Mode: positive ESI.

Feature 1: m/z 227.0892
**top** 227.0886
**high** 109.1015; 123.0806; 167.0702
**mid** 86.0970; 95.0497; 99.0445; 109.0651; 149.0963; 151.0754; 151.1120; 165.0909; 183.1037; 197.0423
Small ions: 99.0445 C5H7O2+. No confident formula. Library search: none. RT = 94 s

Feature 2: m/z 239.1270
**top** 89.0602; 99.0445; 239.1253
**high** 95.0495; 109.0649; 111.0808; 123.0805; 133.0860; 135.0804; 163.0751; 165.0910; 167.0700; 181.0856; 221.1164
Neutral losses: H2O to 221.1164. Small ions: 133.0860 C6H13O3+, 111.0808 C7H11O+, 109.0649 C7H9O+, 99.0445 C5H7O2+, 95.0495 C6H7O+, 89.0602 C4H9O2+. Commonly read as 133.0860 (polyethylene glycol unit), 89.0602 (polyethylene glycol unit), though other structures fit. No confident formula. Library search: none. RT = 94 s

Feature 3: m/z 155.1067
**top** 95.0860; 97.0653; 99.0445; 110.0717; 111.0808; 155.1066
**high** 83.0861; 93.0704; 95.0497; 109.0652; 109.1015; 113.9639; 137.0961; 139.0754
Ion formula C9H15O2+; adduct and structure open. May be an in-source fragment. Estimated probability 1.00. RT = 95 s.
Fragment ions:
83.0861: C6H11+ loss of C3H4O2
93.0704: C7H9+ loss of C2H6O2
95.0497: C6H7O+ loss of C3H8O
95.0860: C7H11+ loss of C2H4O2
97.0653: C6H9O+ loss of C3H6O
99.0445: C5H7O2+ loss of C4H8
109.0652: C7H9O+ loss of C2H6O
109.1015: C8H13+ loss of CH2O2
111.0808: C7H11O+ loss of C2H4O
137.0961: C9H13O+ loss of H2O
139.0754: C8H11O2+ loss of CH4
155.1066: precursor

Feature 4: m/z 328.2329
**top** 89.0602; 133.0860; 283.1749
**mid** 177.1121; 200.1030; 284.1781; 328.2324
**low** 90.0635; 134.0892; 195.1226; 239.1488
[M+NH4]+ of C14H30O7; best candidate, uncertain: CCOCCOCCOCCOCCOCCOCCO. Class: Organooxygen compounds. Estimated probability 0.62. RT = 96 s.
Fragment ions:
89.0602: C4H9O2+
133.0860: C6H13O3+
177.1121: C8H17O4+
195.1226: C8H19O5+
239.1488: C10H23O6+ loss of C4H11NO
283.1749: C12H27O7+ loss of C2H7N
328.2324: precursor
Chance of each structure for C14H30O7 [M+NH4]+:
CCOCCOCCOCCOCCOCCOCCO 0.62
other 0.38

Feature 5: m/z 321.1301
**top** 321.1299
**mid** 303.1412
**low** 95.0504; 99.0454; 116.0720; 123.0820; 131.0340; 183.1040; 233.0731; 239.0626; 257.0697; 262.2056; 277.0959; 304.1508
Small ions: 131.0340 C5H7O4+. No confident formula. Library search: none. RT = 96 s

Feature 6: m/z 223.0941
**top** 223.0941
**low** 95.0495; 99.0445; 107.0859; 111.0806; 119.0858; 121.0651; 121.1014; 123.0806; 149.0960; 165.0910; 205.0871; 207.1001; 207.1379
C10H16NaO4+; most likely C10H16O4 as [M+Na]+. No structure assigned. Estimated probability 0.85. RT = 96 s.
Fragment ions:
95.0495: C6H7O+
99.0445: C5H7O2+
107.0859: C8H11+
111.0806: C7H11O+
119.0858: C9H11+
121.0651: C8H9O+
121.1014: C9H13+
149.0960: C10H13O+ loss of H3NaO3
165.0910: C10H13O2+ loss of H3NaO2
223.0941: precursor

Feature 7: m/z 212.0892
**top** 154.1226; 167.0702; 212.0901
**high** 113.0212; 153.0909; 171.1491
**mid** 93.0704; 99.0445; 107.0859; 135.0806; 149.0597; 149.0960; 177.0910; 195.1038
Tentative composition C8H15NNaO4+. This ion alone may not settle the call. Much of the strong signal is not assigned to this ion. RT = 97 s

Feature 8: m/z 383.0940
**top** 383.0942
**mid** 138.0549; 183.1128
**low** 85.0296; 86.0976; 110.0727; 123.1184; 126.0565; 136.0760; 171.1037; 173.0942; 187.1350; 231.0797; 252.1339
Small ions: 138.0549 C7H8NO2+, 136.0760 C8H10NO+. Commonly read as 136.0760 (tyrosine immonium), though other structures fit. No confident formula. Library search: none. RT = 98 s

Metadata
Listed for the study as a whole: Homo sapiens, environmental samples
Instrument: Orbitrap (Q-Exactive)
Preparation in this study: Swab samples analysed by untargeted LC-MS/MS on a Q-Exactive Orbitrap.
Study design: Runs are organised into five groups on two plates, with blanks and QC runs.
Sample metadata: material: swab
